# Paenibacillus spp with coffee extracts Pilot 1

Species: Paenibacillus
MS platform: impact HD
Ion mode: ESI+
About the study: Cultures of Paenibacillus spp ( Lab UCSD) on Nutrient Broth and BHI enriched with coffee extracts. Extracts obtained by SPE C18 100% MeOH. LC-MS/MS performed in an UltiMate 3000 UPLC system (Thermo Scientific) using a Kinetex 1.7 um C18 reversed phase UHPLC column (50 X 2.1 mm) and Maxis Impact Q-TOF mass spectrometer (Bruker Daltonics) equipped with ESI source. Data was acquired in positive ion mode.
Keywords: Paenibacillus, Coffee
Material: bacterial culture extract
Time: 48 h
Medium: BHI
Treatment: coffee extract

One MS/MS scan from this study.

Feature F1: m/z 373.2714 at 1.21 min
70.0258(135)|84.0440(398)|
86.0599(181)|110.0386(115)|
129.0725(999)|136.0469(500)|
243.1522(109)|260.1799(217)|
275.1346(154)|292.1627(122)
Small ions: 86.0599 C4H8NO+, 84.0440 C4H6NO+. Often a marker: 84.0440 (glutamate or glutamine fragment); isomers are possible.
